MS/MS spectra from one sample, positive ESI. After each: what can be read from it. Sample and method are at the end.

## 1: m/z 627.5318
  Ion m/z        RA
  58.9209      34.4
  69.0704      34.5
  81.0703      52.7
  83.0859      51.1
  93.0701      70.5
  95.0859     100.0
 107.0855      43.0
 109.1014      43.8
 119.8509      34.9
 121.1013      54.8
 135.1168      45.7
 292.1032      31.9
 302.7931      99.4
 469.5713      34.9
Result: Likely formula C41H72O5 ([M+H-H2O]+, ion C41H71O4+). This scan alone may not settle the call. (p = 0.79). Retention 623 s. Energy setting: 30.
Annotated peaks: 69.0704: C5H9+; 81.0703: C6H9+; 83.0859: C6H11+; 93.0701: C7H9+; 95.0859: C7H11+; 107.0855: C8H11+; 109.1014: C8H13+; 121.1013: C9H13+; 135.1168: C10H15+

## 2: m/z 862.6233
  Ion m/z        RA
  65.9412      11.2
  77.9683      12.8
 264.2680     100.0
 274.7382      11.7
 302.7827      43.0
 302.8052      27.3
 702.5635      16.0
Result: Ion formula probably C46H88NO13+. Retention 624 s. Energy setting: 30.

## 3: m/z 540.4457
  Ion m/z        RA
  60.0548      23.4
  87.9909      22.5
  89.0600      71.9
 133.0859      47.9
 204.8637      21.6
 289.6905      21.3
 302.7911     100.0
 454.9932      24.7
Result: No confident match or formula. Retention 624 s. Energy setting: 30.

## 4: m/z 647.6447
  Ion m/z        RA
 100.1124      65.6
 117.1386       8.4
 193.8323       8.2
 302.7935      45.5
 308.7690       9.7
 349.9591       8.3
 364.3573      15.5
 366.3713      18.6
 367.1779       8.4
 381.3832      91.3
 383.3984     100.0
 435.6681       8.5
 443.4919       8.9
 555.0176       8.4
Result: Unassigned. Retention 624 s. Energy setting: 30.

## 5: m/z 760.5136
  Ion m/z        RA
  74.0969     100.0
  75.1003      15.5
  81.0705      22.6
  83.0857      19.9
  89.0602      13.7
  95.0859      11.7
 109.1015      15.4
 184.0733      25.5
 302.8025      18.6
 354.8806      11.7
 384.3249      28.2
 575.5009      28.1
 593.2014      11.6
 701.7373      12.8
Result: No annotation. The spectrum may be mixed. Retention 624 s. Energy setting: 30.

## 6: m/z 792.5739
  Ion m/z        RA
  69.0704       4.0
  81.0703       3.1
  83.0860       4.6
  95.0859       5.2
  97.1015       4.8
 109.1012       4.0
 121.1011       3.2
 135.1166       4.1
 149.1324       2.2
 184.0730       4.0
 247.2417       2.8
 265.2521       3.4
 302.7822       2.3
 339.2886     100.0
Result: The ion is C42H83NO10P+. Retention 627 s. Energy setting: 30.

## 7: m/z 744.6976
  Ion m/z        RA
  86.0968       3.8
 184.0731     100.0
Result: Formula candidates: C45H95NO4P+ (94% of fragment height). The spectrum may be mixed. Retention 627 s. Energy setting: 30.

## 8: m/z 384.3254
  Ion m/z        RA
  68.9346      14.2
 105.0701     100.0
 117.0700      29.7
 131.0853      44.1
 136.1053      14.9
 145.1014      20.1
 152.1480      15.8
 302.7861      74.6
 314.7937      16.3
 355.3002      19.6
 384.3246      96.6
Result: Unassigned. Retention 627 s. Energy setting: 30.

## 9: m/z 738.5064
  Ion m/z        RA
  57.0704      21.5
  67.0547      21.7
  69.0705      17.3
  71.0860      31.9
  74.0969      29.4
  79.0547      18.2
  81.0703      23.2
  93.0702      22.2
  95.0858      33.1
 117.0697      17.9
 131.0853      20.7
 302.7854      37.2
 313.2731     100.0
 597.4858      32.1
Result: The ion is C41H73NO8P+. Likely class: Glycerophospholipids. (p = 1.00). Retention 628 s. Energy setting: 30.
Annotated peaks: 57.0704: C4H9+; 67.0547: C5H7+; 69.0705: C5H9+; 71.0860: C5H11+; 74.0969: C4H12N+; 79.0547: C6H7+; 81.0703: C6H9+; 93.0702: C7H9+; 95.0858: C7H11+; 117.0697: C9H9+; 131.0853: C10H11+

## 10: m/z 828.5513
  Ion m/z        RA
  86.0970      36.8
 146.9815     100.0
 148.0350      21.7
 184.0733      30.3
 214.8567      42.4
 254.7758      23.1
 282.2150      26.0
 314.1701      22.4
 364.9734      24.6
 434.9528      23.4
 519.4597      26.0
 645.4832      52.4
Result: Probably PC 38:6, C46H80NO8P, as [M+Na]+. This scan alone may not settle the call. (p = 0.83). Retention 628 s. Energy setting: 30.
Annotated peaks: 86.0970: C5H12N+; 146.9815: C2H5NaO4P+; 645.4832: C34H71NaO7P+

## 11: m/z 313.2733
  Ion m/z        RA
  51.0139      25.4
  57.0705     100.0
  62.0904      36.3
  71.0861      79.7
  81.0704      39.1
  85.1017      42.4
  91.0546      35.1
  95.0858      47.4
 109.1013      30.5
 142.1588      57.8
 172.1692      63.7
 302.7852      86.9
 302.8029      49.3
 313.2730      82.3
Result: Probably MG 16:0, C19H38O4, as [M+H-H2O]+. This scan alone may not settle the call. (p = 0.78). Retention 629 s. Energy setting: 30.
Annotated peaks: 57.0705: C4H9+; 71.0861: C5H11+; 81.0704: C6H9+; 85.1017: C6H13+; 91.0546: C7H7+; 95.0858: C7H11+; 109.1013: C8H13+; 313.2730: C19H37O3+ precursor

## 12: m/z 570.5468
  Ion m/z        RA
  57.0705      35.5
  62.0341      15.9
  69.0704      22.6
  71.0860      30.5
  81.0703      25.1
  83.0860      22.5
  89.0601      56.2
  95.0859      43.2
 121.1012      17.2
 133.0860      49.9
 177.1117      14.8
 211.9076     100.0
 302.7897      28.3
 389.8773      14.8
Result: No confident match or formula. Retention 629 s. Energy setting: 30.

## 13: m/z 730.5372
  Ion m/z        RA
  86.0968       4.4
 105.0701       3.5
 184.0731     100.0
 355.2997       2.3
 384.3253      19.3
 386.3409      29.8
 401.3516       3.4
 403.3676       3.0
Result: Likely formula C40H76NO8P ([M+H]+, ion C40H77NO8P+). Likely class: Glycerophospholipids. (p = 0.82) The spectrum may be mixed. Retention 629 s. Energy setting: 30.
Annotated peaks: 86.0968: C5H12N+; 184.0731: C5H15NO4P+

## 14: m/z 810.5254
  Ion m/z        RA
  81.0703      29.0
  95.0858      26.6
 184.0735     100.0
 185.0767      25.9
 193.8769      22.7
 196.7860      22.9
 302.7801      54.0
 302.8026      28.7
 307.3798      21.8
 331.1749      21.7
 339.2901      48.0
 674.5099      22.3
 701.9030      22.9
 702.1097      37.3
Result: Ion formula probably C44H77NO10P+. This scan alone may not settle the call. Retention 630 s. Energy setting: 30.

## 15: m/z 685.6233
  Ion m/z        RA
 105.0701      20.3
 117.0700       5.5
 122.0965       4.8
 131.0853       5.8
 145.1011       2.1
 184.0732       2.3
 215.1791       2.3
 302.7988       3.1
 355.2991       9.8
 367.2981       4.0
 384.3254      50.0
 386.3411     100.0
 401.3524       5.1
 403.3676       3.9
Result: Ion formula probably C44H81N2O3+. Retention 630 s. Energy setting: 30.

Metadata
Mass spectrometer: Thermo Q Exactive HF-X Orbitrap
Preparation in this study: Cells treated 24 h, MTBE/methanol lipid extraction with SPLASH LIPIDOMIX internal standard; reversed phase C30 LC, Q Exactive HF-X, polarity switching, MS 200-1400 m/z.
Method: data-dependent MS2, positive mode
Run type: pooled QC
This injection: chromatography: Reversed phase; Thermo Accucore C30 (150 x 2.1mm,2.6um); material: Hep3B Cells
Dataset: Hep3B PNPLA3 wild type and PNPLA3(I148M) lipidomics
